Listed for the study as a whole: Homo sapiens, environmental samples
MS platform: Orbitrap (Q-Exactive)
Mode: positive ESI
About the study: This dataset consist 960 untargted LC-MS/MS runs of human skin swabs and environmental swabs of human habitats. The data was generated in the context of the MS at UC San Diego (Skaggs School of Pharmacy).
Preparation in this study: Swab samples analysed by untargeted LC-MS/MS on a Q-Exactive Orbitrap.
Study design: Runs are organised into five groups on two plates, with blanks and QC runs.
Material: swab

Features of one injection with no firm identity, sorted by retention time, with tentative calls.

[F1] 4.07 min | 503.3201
503.3186|999 (C24H48NaO9+ precursor)
89.0602|131 (C4H9O2+)
101.0600|83 (C5H9O2+)
133.0859|65
87.0445|34 (C4H7O2+)
227.1269|25
125.0959|24 (C8H13O+)
81.0704|23 (C6H9+)
95.0859|22 (C7H11+)
83.0860|22 (C6H11+)
177.1143|22
111.0443|19 (C6H7O2+)
107.0858|18 (C8H11+)
137.1324|17 (C10H17+)
109.1016|17 (C8H13+)
215.1304|16
135.0803|16 (C9H11O+)
103.0392|15 (C4H7O3+)
129.0547|15 (C6H9O3+)
189.1141|14
93.0702|13 (C7H9+)
245.1418|12
Interpretation: Ion formula probably C24H48NaO9+. Another ion of the same compound would help confirm this. Confidence 0.70.

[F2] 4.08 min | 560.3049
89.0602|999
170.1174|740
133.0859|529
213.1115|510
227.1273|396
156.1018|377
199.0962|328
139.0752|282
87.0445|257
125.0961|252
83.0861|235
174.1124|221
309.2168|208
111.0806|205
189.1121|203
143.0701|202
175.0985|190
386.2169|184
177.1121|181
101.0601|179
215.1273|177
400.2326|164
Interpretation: Tentative formulas, best first: C27H46NO11+ (96% of fragment height). If C27H46NO11+: fragments: 400.2326 C20H34NO7+, 386.2169 C19H32NO7+, 227.1273 C12H19O4+, 215.1273 C11H19O4+, 213.1115 C11H17O4+, 199.0962 C10H15O4+, 189.1121 C9H17O4+, 174.1124 C8H16NO3+, 170.1174 C9H16NO2+, 156.1018 C8H14NO2+, 143.0701 C7H11O3+, 139.0752 C8H11O2+, 125.0961 C8H13O+, 111.0806 C7H11O+, 101.0601 C5H9O2+, 89.0602 C4H9O2+, 87.0445 C4H7O2+, 83.0861 C6H11+. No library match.

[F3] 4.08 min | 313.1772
313.1789|999 (C20H25O3+ precursor)
159.0803|632 (C11H11O+)
185.0959|380 (C13H13O+)
81.0704|183 (C6H9+)
95.0859|172 (C7H11+)
212.2006|155
149.0596|128 (C9H9O2+)
109.1014|127 (C8H13+)
107.0858|117 (C8H11+)
93.0702|102 (C7H9+)
137.1323|101 (C10H17+)
142.1589|101
267.1739|100 (C19H23O+)
123.1168|85 (C9H15+)
83.0860|82 (C6H11+)
160.0839|81
125.0961|77 (C8H13O+)
277.2199|75
121.1013|73 (C9H13+)
99.0807|73 (C6H11O+)
137.0977|71
277.1836|68
Interpretation: Likely formula C20H24O3 ([M+H]+, ion C20H25O3+). Confidence 0.75.
Possible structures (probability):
- Cc1c2c(cc3occc13)C1(C)CCCC(C)(C(=O)O)C1CC2 as [M+H]+ (0.11)
- C=C(CO)c1ccc2c(c1)C(O)CC1C(C)(C(=O)O)CCCC21C as [M+H-H2O]+ (0.03)
- something else (0.86)

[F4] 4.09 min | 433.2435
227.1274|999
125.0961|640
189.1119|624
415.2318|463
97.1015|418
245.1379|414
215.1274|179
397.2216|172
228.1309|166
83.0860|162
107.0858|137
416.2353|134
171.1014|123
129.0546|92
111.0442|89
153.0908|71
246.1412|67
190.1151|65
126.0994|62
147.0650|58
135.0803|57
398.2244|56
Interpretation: Reads as magnesium adduct ion (MgC18H39N3O5S+). Confidence 0.54.

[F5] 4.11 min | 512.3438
131.0703|999 (C6H11O3+)
89.0602|214 (C4H9O2+)
85.0289|162 (C4H5O2+)
115.0755|151 (C6H11O2+)
145.0494|139 (C6H9O4+)
103.0756|128 (C5H11O2+)
117.0912|126 (C6H13O2+)
133.0859|124
189.1119|89 (C9H17O4+)
184.0732|76
87.0445|73 (C4H7O2+)
127.0390|61 (C6H7O3+)
132.0736|49
101.0601|48 (C5H9O2+)
175.1328|46 (C9H19O3+)
97.0652|44 (C6H9O+)
81.0704|43 (C6H9+)
Interpretation: Likely formula C24H46O10 ([M+NH4]+, ion C24H50NO10+). A better scan would help confirm this. Confidence 0.77.

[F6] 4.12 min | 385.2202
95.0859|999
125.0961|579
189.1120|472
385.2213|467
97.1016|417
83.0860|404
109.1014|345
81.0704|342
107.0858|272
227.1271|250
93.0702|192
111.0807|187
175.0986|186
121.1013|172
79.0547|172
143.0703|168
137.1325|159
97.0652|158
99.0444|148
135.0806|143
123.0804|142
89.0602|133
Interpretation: By mass alone: 137.1325 C10H17+, 121.1013 C9H13+, 111.0807 C7H11O+, 109.1014 C8H13+, 107.0858 C8H11+, 99.0444 C5H7O2+, 97.1016 C7H13+, 97.0652 C6H9O+, 95.0859 C7H11+, 93.0702 C7H9+, 89.0602 C4H9O2+, 83.0860 C6H11+, 81.0704 C6H9+, 79.0547 C6H7+. Tentative formulas, best first: C20H33O7+ (96% of fragment height). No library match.

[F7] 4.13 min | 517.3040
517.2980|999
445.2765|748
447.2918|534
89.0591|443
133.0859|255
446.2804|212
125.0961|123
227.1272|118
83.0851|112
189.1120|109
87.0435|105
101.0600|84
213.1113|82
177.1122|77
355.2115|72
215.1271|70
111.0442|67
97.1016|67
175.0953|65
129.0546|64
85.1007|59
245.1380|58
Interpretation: By mass alone: 111.0442 C6H7O2+, 101.0600 C5H9O2+, 97.1016 C7H13+, 89.0591 C4H9O2+, 87.0435 C4H7O2+, 85.1007 C6H13+, 83.0851 C6H11+. Often a marker: 89.0591 (polyethylene glycol unit); isomers are possible. Formula: undetermined. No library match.

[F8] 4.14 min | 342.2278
189.1119|999 (C9H17O4+)
95.0859|698 (C7H11+)
249.1844|565 (C16H25O2+)
125.0961|559 (C8H13O+)
182.1174|384 (C10H16NO2+)
97.1015|375 (C7H13+)
76.0399|369 (C2H6NO2+)
83.0860|360 (C6H11+)
243.0988|355
107.0858|314 (C8H11+)
268.1959|314
143.0102|303
228.1226|299 (C11H18NO4+)
109.1014|291 (C8H13+)
200.1279|283 (C10H18NO3+)
98.9845|281
81.0704|280 (C6H9+)
123.0805|273 (C8H11O+)
93.0703|260 (C7H9+)
175.1479|257 (C13H19+)
193.1585|251 (C13H21O+)
324.2166|225 (C18H30NO4+)
Interpretation: Tentatively the lipid FA 16:2;O2 amide of glycine (C18H31NO5, [M+H]+). Confidence 0.54.

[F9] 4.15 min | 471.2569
227.1274|999 (C12H19O4+)
89.0602|728 (C4H9O2+)
125.0961|654 (C8H13O+)
239.1750|638
97.1015|519 (C7H13+)
189.1118|507 (C9H17O4+)
137.1324|451 (C10H17+)
111.0443|413 (C6H7O2+)
181.1220|376 (C11H17O2+)
133.0859|370
83.0860|363 (C6H11+)
471.2579|353 (C24H39O9+ precursor)
240.1754|337
191.1064|334 (C12H15O2+)
163.1115|310 (C11H15O+)
215.1307|308
101.0600|304 (C5H9O2+)
81.0704|293 (C6H9+)
196.1694|284
107.0857|258 (C8H11+)
145.0495|237 (C6H9O4+)
109.1014|218 (C8H13+)
Interpretation: Ion formula probably C24H39O9+. Confidence 0.56.

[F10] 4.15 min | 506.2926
227.1275|999 (C12H19O4+)
89.0602|384 (C4H9O2+)
245.1378|323 (C12H21O5+)
189.1119|272 (C9H17O4+)
125.0961|268 (C8H13O+)
471.2582|245 (C24H39O9+)
453.2480|221 (C24H37O8+)
133.0859|206
283.1533|199 (C15H23O5+)
97.1015|154 (C7H13+)
191.1063|153 (C12H15O2+)
181.1220|141 (C11H17O2+)
111.0443|140 (C6H7O2+)
83.0860|139 (C6H11+)
163.1117|127 (C11H15O+)
87.0445|126 (C4H7O2+)
228.1310|122
175.0965|114 (C8H15O4+)
213.1113|108 (C11H17O4+)
97.0652|102 (C6H9O+)
473.2474|99
81.0704|92 (C6H9+)
Interpretation: Likely formula C24H40O10 ([M+NH4]+, ion C24H44NO10+). Confidence 0.84.

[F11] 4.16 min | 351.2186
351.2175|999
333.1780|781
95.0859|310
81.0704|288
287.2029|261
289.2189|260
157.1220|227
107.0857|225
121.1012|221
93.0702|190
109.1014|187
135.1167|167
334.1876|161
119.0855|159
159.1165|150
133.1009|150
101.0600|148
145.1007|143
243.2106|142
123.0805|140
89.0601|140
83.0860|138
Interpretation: Losses from the precursor: CH2O2 + H2O to 287.2029. By mass alone: 159.1165 C12H15+, 145.1007 C11H13+, 135.1167 C10H15+, 121.1012 C9H13+, 119.0855 C9H11+, 109.1014 C8H13+, 107.0857 C8H11+, 101.0600 C5H9O2+, 95.0859 C7H11+, 93.0702 C7H9+, 89.0601 C4H9O2+, 83.0860 C6H11+, 81.0704 C6H9+. Often a marker: 89.0601 (polyethylene glycol unit); isomers are possible. Formula: undetermined. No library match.

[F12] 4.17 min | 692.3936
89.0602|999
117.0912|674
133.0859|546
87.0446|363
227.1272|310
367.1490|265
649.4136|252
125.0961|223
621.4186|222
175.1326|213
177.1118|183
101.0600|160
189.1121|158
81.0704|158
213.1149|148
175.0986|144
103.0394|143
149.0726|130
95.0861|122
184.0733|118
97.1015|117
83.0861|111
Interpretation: By mass alone: 117.0912 C6H13O2+, 103.0394 C4H7O3+, 101.0600 C5H9O2+, 97.1015 C7H13+, 95.0861 C7H11+, 89.0602 C4H9O2+, 87.0446 C4H7O2+, 83.0861 C6H11+, 81.0704 C6H9+. Often a marker: 89.0602 (polyethylene glycol unit); isomers are possible. Formula: undetermined. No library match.

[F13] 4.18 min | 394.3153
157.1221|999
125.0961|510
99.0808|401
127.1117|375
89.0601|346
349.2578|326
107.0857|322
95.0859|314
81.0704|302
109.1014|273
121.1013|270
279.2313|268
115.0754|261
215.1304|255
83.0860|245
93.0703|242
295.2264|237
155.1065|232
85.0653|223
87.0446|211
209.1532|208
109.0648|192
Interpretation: Losses from the precursor: C2H7N to 349.2578. Tentative formulas, best first: C20H44NO6+ (100% of fragment height). If C20H44NO6+: assigned ions: 349.2578 C18H37O6+, 295.2264 C18H31O3+, 279.2313 C18H31O2+, 209.1532 C13H21O2+, 157.1221 C9H17O2+, 155.1065 C9H15O2+, 127.1117 C8H15O+, 125.0961 C8H13O+, 121.1013 C9H13+, 115.0754 C6H11O2+, 109.1014 C8H13+, 109.0648 C7H9O+, 107.0857 C8H11+, 99.0808 C6H11O+, 95.0859 C7H11+, 93.0703 C7H9+, 89.0601 C4H9O2+, 87.0446 C4H7O2+, 85.0653 C5H9O+, 83.0860 C6H11+, 81.0704 C6H9+. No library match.

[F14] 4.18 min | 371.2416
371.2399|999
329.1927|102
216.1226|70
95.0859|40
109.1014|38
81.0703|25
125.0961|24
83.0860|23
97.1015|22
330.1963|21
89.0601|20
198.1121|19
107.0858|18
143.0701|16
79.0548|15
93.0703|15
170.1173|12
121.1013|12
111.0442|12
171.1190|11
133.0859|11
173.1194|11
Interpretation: By mass alone: 121.1013 C9H13+, 109.1014 C8H13+, 107.0858 C8H11+, 97.1015 C7H13+, 95.0859 C7H11+, 93.0703 C7H9+, 89.0601 C4H9O2+, 83.0860 C6H11+, 81.0703 C6H9+, 79.0548 C6H7+. Often a marker: 89.0601 (polyethylene glycol unit); isomers are possible. Formula: undetermined. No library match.

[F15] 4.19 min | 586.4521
117.0911|999 (C6H13O2+)
89.0602|545 (C4H9O2+)
175.1327|451 (C9H19O3+)
133.0859|308
87.0445|197 (C4H7O2+)
233.1742|172 (C12H25O4+)
115.0755|134 (C6H11O2+)
101.0600|117 (C5H9O2+)
147.1013|117 (C7H15O3+)
103.0756|111 (C5H11O2+)
227.1272|99 (C12H19O4+)
177.1120|97
81.0704|82 (C6H9+)
95.0859|82 (C7H11+)
125.0960|80 (C8H13O+)
131.0703|79 (C6H11O3+)
103.0393|78 (C4H7O3+)
447.3467|76
83.0861|74 (C6H11+)
189.1118|65 (C9H17O4+)
99.0808|65 (C6H11O+)
118.0959|62
Interpretation: Likely formula C29H60O10 ([M+NH4]+, ion C29H64NO10+). A better scan would help confirm this. Confidence 0.81.
Possible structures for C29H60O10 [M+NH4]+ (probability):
- CCOCC(C)OCC(C)OCC(C)OCC(C)OCC(C)OCC(C)OCC(C)OCC(C)OCC(C)O (0.28)
- CCOC(C)COC(C)COC(C)COC(C)COC(C)COC(C)COC(C)COC(C)COC(C)CO (0.22)
- something else (0.50)

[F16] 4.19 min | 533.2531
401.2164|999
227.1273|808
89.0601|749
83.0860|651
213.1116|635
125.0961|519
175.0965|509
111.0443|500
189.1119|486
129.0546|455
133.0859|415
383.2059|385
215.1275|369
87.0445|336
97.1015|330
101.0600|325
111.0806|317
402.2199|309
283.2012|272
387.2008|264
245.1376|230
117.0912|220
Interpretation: By mass alone: 117.0912 C6H13O2+, 111.0806 C7H11O+, 111.0443 C6H7O2+, 101.0600 C5H9O2+, 97.1015 C7H13+, 89.0601 C4H9O2+, 87.0445 C4H7O2+, 83.0860 C6H11+. Often a marker: 89.0601 (polyethylene glycol unit); isomers are possible. Tentative formulas, best first: C24H41N2O9S+ (100% of fragment height). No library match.

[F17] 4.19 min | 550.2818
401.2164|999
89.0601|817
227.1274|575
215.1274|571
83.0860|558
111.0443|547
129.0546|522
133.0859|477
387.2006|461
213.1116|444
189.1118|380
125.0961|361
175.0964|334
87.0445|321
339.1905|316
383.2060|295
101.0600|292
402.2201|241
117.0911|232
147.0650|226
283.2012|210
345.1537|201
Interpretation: By mass alone: 111.0443 C6H7O2+, 101.0600 C5H9O2+, 89.0601 C4H9O2+, 87.0445 C4H7O2+, 83.0860 C6H11+. Often a marker: 89.0601 (polyethylene glycol unit); isomers are possible. Tentative formulas, best first: C29H44NO7S+ (96% of fragment height). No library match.

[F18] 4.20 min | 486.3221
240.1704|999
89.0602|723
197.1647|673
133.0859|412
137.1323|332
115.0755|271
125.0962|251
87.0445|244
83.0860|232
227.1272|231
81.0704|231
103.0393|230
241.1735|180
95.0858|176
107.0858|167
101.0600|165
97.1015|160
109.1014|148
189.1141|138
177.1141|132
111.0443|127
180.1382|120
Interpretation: By mass alone: 137.1323 C10H17+, 115.0755 C6H11O2+, 111.0443 C6H7O2+, 109.1014 C8H13+, 107.0858 C8H11+, 103.0393 C4H7O3+, 101.0600 C5H9O2+, 97.1015 C7H13+, 95.0858 C7H11+, 89.0602 C4H9O2+, 87.0445 C4H7O2+, 83.0860 C6H11+, 81.0704 C6H9+. Often a marker: 89.0602 (polyethylene glycol unit); isomers are possible. Formula: undetermined. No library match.

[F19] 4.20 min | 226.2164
226.2161|999 (C14H28NO+ precursor)
109.1014|162 (C8H13+)
95.0859|141 (C7H11+)
125.0960|121 (C8H13O+)
95.0495|121 (C6H7O+)
97.1015|115 (C7H13+)
151.1116|100
81.0704|94 (C6H9+)
107.0857|73 (C8H11+)
83.0860|69 (C6H11+)
189.1119|64
209.1528|64
175.1478|62
123.0804|54 (C8H11O+)
93.0702|49 (C7H9+)
121.1010|46 (C9H13+)
79.0547|40 (C6H7+)
153.0908|36
133.1009|34
149.1322|34 (C11H17+)
119.0857|33 (C9H11+)
191.1431|31
Interpretation: Ion formula probably C14H28NO+. A better scan would help confirm this. Confidence 0.81.

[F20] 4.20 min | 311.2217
293.2152|999
95.0859|828 (C7H11+)
81.0704|689 (C6H9+)
109.1014|652 (C8H13+)
275.2045|648
83.0861|576 (C6H11+)
111.0806|554 (C7H11O+)
93.0703|546 (C7H9+)
166.9560|532
125.0961|530 (C8H13O+)
107.0858|480 (C8H11+)
99.0808|471 (C6H11O+)
121.1012|453 (C9H13+)
133.1011|448
123.0805|445 (C8H11O+)
151.1116|443 (C10H15O+)
139.1117|401 (C9H15O+)
119.0858|395 (C9H11+)
97.1016|378 (C7H13+)
293.1790|359
110.0602|356
105.0701|351 (C8H9+)
Interpretation: Ion formula C18H31O4+; adduct and structure open. Class: Fatty Acyls. Confidence 1.00.

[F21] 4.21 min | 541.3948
117.0911|999 (C6H13O2+)
175.1326|306 (C9H19O3+)
115.0755|146 (C6H11O2+)
118.0944|78
89.0601|77 (C4H9O2+)
233.1741|77 (C12H25O4+)
99.0808|59 (C6H11O+)
447.3464|47
133.0859|46
Interpretation: Tentatively PPG (9), CC(O)COC(C)COC(C)COC(C)COC(C)COC(C)COC(C)COC(C)COC(C)CO (C27H56O10, [M+H]+). Class: Organooxygen compounds. Confidence 0.66.
Possible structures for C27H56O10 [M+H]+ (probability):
- PPG (9), CC(O)COC(C)COC(C)COC(C)COC(C)COC(C)COC(C)COC(C)COC(C)CO (0.66)
- something else (0.34)

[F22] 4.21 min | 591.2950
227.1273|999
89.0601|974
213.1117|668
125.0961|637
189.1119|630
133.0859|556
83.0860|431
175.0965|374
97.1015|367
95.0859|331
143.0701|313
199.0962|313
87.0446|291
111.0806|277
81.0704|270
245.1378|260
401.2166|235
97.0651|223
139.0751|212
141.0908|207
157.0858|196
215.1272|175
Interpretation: Tentative formulas, best first: C35H43O8+ (100% of fragment height). If C35H43O8+: main product ions: 401.2166 C20H33O8+, 245.1378 C12H21O5+, 227.1273 C12H19O4+, 215.1272 C11H19O4+, 213.1117 C11H17O4+, 199.0962 C10H15O4+, 189.1119 C9H17O4+, 175.0965 C8H15O4+, 157.0858 C8H13O3+, 143.0701 C7H11O3+, 141.0908 C8H13O2+, 139.0751 C8H11O2+, 125.0961 C8H13O+, 111.0806 C7H11O+, 97.1015 C7H13+, 97.0651 C6H9O+, 95.0859 C7H11+, 87.0446 C4H7O2+, 83.0860 C6H11+, 81.0704 C6H9+. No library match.
